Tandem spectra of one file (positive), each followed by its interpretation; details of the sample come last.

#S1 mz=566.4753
{"ms2": [[326.267, 204], [311.312, 139], [310.306, 119], [251.237, 148, "C17H31O+"], [135.116, 112, "C10H15+"], [121.101, 131, "C9H13+"], [95.086, 123, "C7H11+"], [83.086, 133, "C6H11+"], [81.070, 114, "C6H9+"], [76.040, 1000, "C2H6NO2+"]]}
What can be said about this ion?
[M+H]+ of C34H63NO5; a weak lead is CCCCCC=CCCCCCCCC(=O)OC(CCCCCCCC)CCCCCCCC(=O)NCC(=O)O or something close to it. Eluted at 1391 s.
Ranked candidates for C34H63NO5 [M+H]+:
  CC(C)CCCCCCCC=CCCC(=O)OC(CCCCCCCCCCCC(C)C)CC(=O)NCC(=O)O: 0.21
  CCCCCC=CCCCCCCCC(=O)OC(CCCCCCCC)CCCCCCCC(=O)NCC(=O)O: 0.07
  2-[8-[(Z)-hexadec-9-enoyl]oxyhexadecanoylamino]acetic acid, CCCCCCC=CCCCCCCCC(=O)OC(CCCCCCCC)CCCCCCC(=O)NCC(=O)O: 0.03
  other: 0.69

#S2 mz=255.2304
{"ms2": [[205.194, 195, "C15H25+ (loss of CH6O2)"], [149.132, 153], [111.080, 151, "C7H11O+"], [109.101, 165, "C8H13+"], [98.984, 1000], [83.086, 253, "C6H11+"], [81.070, 213, "C6H9+"], [71.086, 178, "C5H11+"], [69.070, 184, "C5H9+"], [57.070, 223, "C4H9+"]]}
What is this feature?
The ion is C16H31O2+. Eluted at 1422 s.

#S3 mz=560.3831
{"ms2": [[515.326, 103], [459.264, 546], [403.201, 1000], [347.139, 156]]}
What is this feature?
Mass differences fit C2H7N to 515.326. Ranked ion formulas (unconfirmed): C33H55NO4P+ (score 0.26, explains 100%). Eluted at 1410 s.

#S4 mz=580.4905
{"ms2": [[439.341, 1000, "C26H47O5+"], [184.073, 151, "C9H12O4+•"], [173.116, 236, "C9H17O3+"], [109.101, 585, "C8H13+"], [95.086, 181, "C7H11+"], [90.055, 279, "C3H8NO2+"], [81.070, 181, "C6H9+"], [76.040, 577, "C2H6NO2+"], [67.055, 148, "C5H7+"], [57.070, 157, "C4H9+"]]}
What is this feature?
[M+H]+ of C35H65NO5; a weak lead is 2-[9-[(Z)-hexadec-9-enoyl]oxyheptadecanoylamino]acetic acid, CCCCCCC=CCCCCCCCC(=O)OC(CCCCCCCC)CCCCCCCC(=O)NCC(=O)O or something close to it. Class: Carboxylic acids and derivatives. Eluted at 1389 s.
Ranked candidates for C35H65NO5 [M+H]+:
  2-[9-[(Z)-hexadec-9-enoyl]oxyheptadecanoylamino]acetic acid, CCCCCCC=CCCCCCCCC(=O)OC(CCCCCCCC)CCCCCCCC(=O)NCC(=O)O: 0.11
  2-[8-[(Z)-heptadec-9-enoyl]oxyhexadecanoylamino]acetic acid, CCCCCCCC=CCCCCCCCC(=O)OC(CCCCCCCC)CCCCCCC(=O)NCC(=O)O: 0.07
  other: 0.82

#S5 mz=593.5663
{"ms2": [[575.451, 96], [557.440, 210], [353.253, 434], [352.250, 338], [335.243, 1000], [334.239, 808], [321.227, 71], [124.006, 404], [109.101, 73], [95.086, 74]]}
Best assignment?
Low-mass fragments fit 109.101 C8H13+, 95.086 C7H11+. Eluted at 1432 s.

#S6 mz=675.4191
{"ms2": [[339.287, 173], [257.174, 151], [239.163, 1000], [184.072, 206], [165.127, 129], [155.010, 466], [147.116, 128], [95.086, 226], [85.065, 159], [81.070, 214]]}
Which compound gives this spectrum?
Low-mass fragments fit 147.116 C11H15+, 95.086 C7H11+, 85.065 C5H9O+, 81.070 C6H9+. Ranked ion formulas (unconfirmed): C40H60NaO7+ (score 0.12, explains 96%). Eluted at 1424 s.

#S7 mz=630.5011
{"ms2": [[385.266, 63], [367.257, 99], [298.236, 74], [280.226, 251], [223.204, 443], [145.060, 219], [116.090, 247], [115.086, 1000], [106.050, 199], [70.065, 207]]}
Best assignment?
Ion formula probably C37H69NNaO5+. Another ion of the same compound would help confirm this. Some main peaks are unassigned, so the spectrum may be mixed. Eluted at 1386 s.

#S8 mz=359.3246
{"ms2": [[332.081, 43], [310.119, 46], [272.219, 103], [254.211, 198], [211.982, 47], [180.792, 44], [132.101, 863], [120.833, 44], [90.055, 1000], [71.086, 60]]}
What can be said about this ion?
Low-mass fragments fit 90.055 C3H8NO2+, 71.086 C5H11+. Ranked ion formulas (unconfirmed): C20H43N2O3+ (score 0.45, explains 47%). Eluted at 1404 s.

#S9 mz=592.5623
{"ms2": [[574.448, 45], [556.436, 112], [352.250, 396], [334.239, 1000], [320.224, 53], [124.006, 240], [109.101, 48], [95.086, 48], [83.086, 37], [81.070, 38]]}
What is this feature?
Ion formula probably C38H74NO3+. Some main peaks are unassigned, so the spectrum may be mixed. Eluted at 1414 s.

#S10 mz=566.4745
{"ms2": [[326.267, 216, "C19H36NO3+"], [310.306, 126], [135.116, 144, "C10H15+"], [123.116, 117, "C9H15+"], [121.101, 137, "C9H13+"], [109.101, 125, "C8H13+"], [97.101, 120, "C7H13+"], [95.085, 171, "C7H11+"], [81.070, 133, "C6H9+"], [76.040, 1000, "C2H6NO2+"]]}
Identity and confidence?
[M+H]+ of C34H63NO5; a weak lead is CCCCCC=CCCCCCCCC(=O)OC(CCCCCCCC)CCCCCCCC(=O)NCC(=O)O or something close to it. Class: Carboxylic acids and derivatives. Eluted at 1436 s.
Ranked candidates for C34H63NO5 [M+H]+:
  CC(C)CCCCCCCC=CCCC(=O)OC(CCCCCCCCCCCC(C)C)CC(=O)NCC(=O)O: 0.21
  CCCCCC=CCCCCCCCC(=O)OC(CCCCCCCC)CCCCCCCC(=O)NCC(=O)O: 0.07
  2-[8-[(Z)-hexadec-9-enoyl]oxyhexadecanoylamino]acetic acid, CCCCCCC=CCCCCCCCC(=O)OC(CCCCCCCC)CCCCCCC(=O)NCC(=O)O: 0.03
  other: 0.69

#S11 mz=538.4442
{"ms2": [[312.252, 103, "C18H34NO3+"], [237.221, 108, "C16H29O+"], [184.073, 109, "C9H12O4+•"], [121.101, 113, "C9H13+"], [97.101, 129, "C7H13+"], [95.085, 267, "C7H11+"], [81.070, 103, "C6H9+"], [76.040, 1000, "C2H6NO2+"], [71.086, 109, "C5H11+"], [57.071, 194, "C4H9+"]]}
What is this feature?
[M+H]+ of C32H59NO5; a weak lead is 2-[8-[(Z)-tetradec-9-enoyl]oxyhexadecanoylamino]acetic acid, CCCCC=CCCCCCCCC(=O)OC(CCCCCCCC)CCCCCCC(=O)NCC(=O)O or something close to it. Eluted at 1418 s.
Ranked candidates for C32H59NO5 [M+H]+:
  2-[8-[(Z)-tetradec-9-enoyl]oxyhexadecanoylamino]acetic acid, CCCCC=CCCCCCCCC(=O)OC(CCCCCCCC)CCCCCCC(=O)NCC(=O)O: 0.18
  2-[8-[(Z)-hexadec-9-enoyl]oxytetradecanoylamino]acetic acid, CCCCCCC=CCCCCCCCC(=O)OC(CCCCCC)CCCCCCC(=O)NCC(=O)O: 0.06
  CCCCC=CCCCCCCCC(=O)OC(CCCCCCC)CCCCCCCC(=O)NCC(=O)O (in silico): 0.04
  other: 0.72

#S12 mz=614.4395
{"ms2": [[596.432, 382, "C32H63NNaO5S+ (loss of H2O)"], [516.475, 543, "C32H63NNaO2+ (loss of H2O4S)"], [398.232, 690, "C19H37NNaO4S+"], [374.232, 688, "C17H37NNaO4S+"], [356.221, 807, "C17H35NNaO3S+"], [280.224, 1000, "C15H31NNaO2+"], [224.208, 584], [223.205, 606, "C15H27O+"], [145.060, 884], [106.050, 561, "C3H8NO3+"]]}
What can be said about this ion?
Likely formula C32H65NO6S ([M+Na]+, ion C32H65NNaO6S+). Another ion of the same compound would help confirm this. Eluted at 1423 s.

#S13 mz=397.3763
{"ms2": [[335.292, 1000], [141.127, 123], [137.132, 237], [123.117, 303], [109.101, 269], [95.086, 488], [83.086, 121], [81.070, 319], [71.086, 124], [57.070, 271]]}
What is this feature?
Low-mass fragments fit 137.132 C10H17+, 123.117 C9H15+, 109.101 C8H13+, 95.086 C7H11+, 83.086 C6H11+, 81.070 C6H9+, 71.086 C5H11+, 57.070 C4H9+. Eluted at 1413 s.

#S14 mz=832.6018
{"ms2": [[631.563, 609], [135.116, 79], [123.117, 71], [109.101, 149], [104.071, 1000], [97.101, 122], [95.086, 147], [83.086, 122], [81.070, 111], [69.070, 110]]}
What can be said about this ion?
Low-mass fragments fit 135.116 C10H15+, 123.117 C9H15+, 109.101 C8H13+, 104.071 C4H10NO2+, 97.101 C7H13+, 95.086 C7H11+, 83.086 C6H11+, 81.070 C6H9+, 69.070 C5H9+. Eluted at 1408 s.

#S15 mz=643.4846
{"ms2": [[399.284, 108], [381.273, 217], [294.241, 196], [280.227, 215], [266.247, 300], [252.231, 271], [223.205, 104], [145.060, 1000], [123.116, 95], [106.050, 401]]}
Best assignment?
Low-mass fragments fit 145.060 C5H9N2O3+, 123.116 C9H15+, 106.050 C3H8NO3+. Ranked ion formulas (unconfirmed): C35H67N2O8+ (score 0.16, explains 92%). Eluted at 1384 s.

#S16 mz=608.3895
{"ms2": [[552.330, 237, "C26H51NO9P+ (loss of C4H8)"], [496.268, 149, "C22H43NO9P+"], [467.368, 1000], [336.237, 227, "C16H34NO6+"], [335.243, 153, "C17H35O6+"], [184.073, 428, "C5H15NO4P+"], [173.117, 207, "C9H17O3+"], [155.106, 154, "C9H15O2+"], [109.101, 508, "C8H13+"], [95.086, 159, "C7H11+"]]}
What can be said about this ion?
The ion is C30H59NO9P+. Eluted at 1400 s.

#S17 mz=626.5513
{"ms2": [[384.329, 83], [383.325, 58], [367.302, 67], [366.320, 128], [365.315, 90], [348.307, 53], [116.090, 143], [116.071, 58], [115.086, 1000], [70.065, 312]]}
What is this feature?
[M+H]+ of C37H72N2O5; a weak lead is 5-amino-2-(9-tridecanoyloxynonadecanoylamino)pentanoic acid, CCCCCCCCCCCCC(=O)OC(CCCCCCCCCC)CCCCCCCC(=O)NC(CCCN)C(=O)O or something close to it. Class: Carboxylic acids and derivatives. What was isolated is the M+1 isotope of that ion. Eluted at 1405 s.

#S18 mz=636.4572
{"ms2": [[636.459, 1000, "C33H67NO8P+ precursor"], [549.432, 243], [495.443, 955], [184.073, 332, "C5H15NO4P+"], [123.116, 216, "C9H15+"], [109.101, 276, "C8H13+"], [97.101, 250, "C7H13+"], [95.086, 285, "C7H11+"], [83.086, 203, "C6H11+"], [81.070, 188, "C6H9+"]]}
Identity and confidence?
The ion is C33H67NO8P+. Class: Glycerophospholipids. Eluted at 1409 s.

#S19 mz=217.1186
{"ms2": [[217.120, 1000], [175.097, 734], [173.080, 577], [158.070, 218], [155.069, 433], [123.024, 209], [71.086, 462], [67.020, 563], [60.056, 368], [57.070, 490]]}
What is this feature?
Ion formula probably C12H18NaO2+. Another ion of the same compound would help confirm this. Eluted at 1390 s.

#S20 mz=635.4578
{"ms2": [[635.457, 1000, "C34H64N2NaO7+ precursor"], [617.447, 103, "C34H62N2NaO6+ (loss of H2O)"], [548.427, 259, "C31H59NNaO5+ (loss of C3H5NO2)"], [530.419, 30], [494.392, 44], [407.250, 162, "C20H36N2NaO5+"], [184.073, 52], [128.031, 52, "C3H7NNaO3+"], [115.086, 31, "C5H11N2O+"], [110.071, 28]]}
What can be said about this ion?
Ion formula probably C34H64N2NaO7+. Eluted at 1398 s.

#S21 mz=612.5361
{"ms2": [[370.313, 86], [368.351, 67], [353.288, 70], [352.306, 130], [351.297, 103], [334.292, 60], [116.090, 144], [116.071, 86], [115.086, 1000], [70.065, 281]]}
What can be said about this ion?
[M+H]+ of C36H70N2O5; a weak lead is (3-(tetradecanoyloxy)hexadecanoyl)lysine, CCCCCCCCCCCCCC(=O)OC(CCCCCCCCCCCCC)CC(=O)NC(CCCCN)C(=O)O or something close to it. What was isolated is the M+1 isotope of that ion. Eluted at 1416 s.

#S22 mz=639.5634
{"ms2": [[415.351, 261, "C23H47N2O4+"], [397.341, 501, "C23H45N2O3+"], [280.262, 241, "C18H34NO+"], [147.112, 236, "C6H15N2O2+"], [145.060, 243, "C5H9N2O3+"], [130.086, 196, "C6H12NO2+"], [129.102, 1000, "C6H13N2O+"], [115.086, 498, "C5H11N2O+"], [106.050, 169, "C3H8NO3+"], [84.081, 938, "C5H10N+"]]}
Annotation?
[M+H]+ of C38H74N2O5; a weak lead is 5-amino-2-(9-tridecanoyloxyicosanoylamino)pentanoic acid, CCCCCCCCCCCCC(=O)OC(CCCCCCCCCCC)CCCCCCCC(=O)NC(CCCN)C(=O)O or something close to it. Eluted at 1417 s.

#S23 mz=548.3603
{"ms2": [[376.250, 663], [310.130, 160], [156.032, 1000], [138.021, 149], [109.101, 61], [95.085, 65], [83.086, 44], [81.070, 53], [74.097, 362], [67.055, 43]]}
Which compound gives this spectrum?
Ion formula probably C24H54NO12+. The call may need more than this one scan. Some main peaks are unassigned, so the spectrum may be mixed. Eluted at 1392 s.

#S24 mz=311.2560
{"ms2": [[311.257, 1000, "C19H35O3+ precursor"], [135.116, 361, "C10H15+"], [121.101, 542, "C9H13+"], [109.101, 662, "C8H13+"], [97.101, 661, "C7H13+"], [95.085, 663, "C7H11+"], [83.086, 715, "C6H11+"], [81.070, 632, "C6H9+"], [69.070, 804, "C5H9+"], [57.070, 363, "C4H9+"]]}
What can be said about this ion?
Ion formula probably C19H35O3+. This scan alone may not settle the call. Eluted at 1413 s.

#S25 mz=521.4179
{"ms2": [[109.101, 460, "C8H13+"], [97.101, 455, "C7H13+"], [95.086, 1000, "C7H11+"], [85.101, 353, "C6H13+"], [83.086, 500, "C6H11+"], [81.070, 810, "C6H9+"], [71.086, 418, "C5H11+"], [69.070, 602, "C5H9+"], [67.055, 438, "C5H7+"], [57.070, 501, "C4H9+"]]}
Identity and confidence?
Ion formula probably C32H57O5+. Eluted at 1415 s.

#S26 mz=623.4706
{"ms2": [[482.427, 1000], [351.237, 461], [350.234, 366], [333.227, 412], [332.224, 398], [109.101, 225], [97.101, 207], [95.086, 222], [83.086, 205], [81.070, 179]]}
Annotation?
Low-mass fragments fit 109.101 C8H13+, 97.101 C7H13+, 95.086 C7H11+, 83.086 C6H11+, 81.070 C6H9+. Eluted at 1435 s.

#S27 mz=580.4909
{"ms2": [[439.340, 1000, "C26H47O5+"], [184.073, 202, "C9H12O4+•"], [173.116, 261], [109.101, 439, "C8H13+"], [97.101, 147, "C7H13+"], [95.086, 229, "C7H11+"], [90.055, 561, "C3H8NO2+"], [81.070, 223, "C6H9+"], [76.040, 697, "C2H6NO2+"], [67.055, 177, "C5H7+"]]}
Which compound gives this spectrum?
[M+H]+ of C35H65NO5; a weak lead is 2-[9-[(Z)-hexadec-9-enoyl]oxyheptadecanoylamino]acetic acid, CCCCCCC=CCCCCCCCC(=O)OC(CCCCCCCC)CCCCCCCC(=O)NCC(=O)O or something close to it. Class: Carboxylic acids and derivatives. Eluted at 1436 s.
Ranked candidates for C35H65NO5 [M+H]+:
  2-[9-[(Z)-hexadec-9-enoyl]oxyheptadecanoylamino]acetic acid, CCCCCCC=CCCCCCCCC(=O)OC(CCCCCCCC)CCCCCCCC(=O)NCC(=O)O: 0.11
  2-[8-[(Z)-heptadec-9-enoyl]oxyhexadecanoylamino]acetic acid, CCCCCCCC=CCCCCCCCC(=O)OC(CCCCCCCC)CCCCCCC(=O)NCC(=O)O: 0.07
  other: 0.82

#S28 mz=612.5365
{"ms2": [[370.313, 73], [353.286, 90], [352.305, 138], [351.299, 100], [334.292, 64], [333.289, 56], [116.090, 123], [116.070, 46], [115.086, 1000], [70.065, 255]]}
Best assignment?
Likely (3-(tetradecanoyloxy)hexadecanoyl)lysine, CCCCCCCCCCCCCC(=O)OC(CCCCCCCCCCCCC)CC(=O)NC(CCCCN)C(=O)O or a close isomer (C36H70N2O5, [M+H]+). Class: Carboxylic acids and derivatives. What was isolated is the M+1 isotope of that ion. Eluted at 1392 s.

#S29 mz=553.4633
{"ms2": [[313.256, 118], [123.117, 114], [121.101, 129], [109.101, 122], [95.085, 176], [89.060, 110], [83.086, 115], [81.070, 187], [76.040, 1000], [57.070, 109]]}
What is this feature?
Likely formula C33H61NO5 ([M+H]+, ion C33H62NO5+). Class: Carboxylic acids and derivatives. What was isolated is the M+1 isotope of that ion. Eluted at 1396 s.

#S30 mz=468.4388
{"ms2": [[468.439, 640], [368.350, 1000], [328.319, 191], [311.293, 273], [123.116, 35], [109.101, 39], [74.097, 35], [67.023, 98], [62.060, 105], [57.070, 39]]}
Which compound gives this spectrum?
The ion is C29H58NO3+. Eluted at 1403 s.

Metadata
Organism: Lentibacter algarum
Mass spectrometer: Q Exactive Plus
Preparation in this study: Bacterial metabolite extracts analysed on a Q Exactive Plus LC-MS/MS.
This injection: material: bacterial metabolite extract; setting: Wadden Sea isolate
Data set: microbeMASST submission MPI Bremen
Accession: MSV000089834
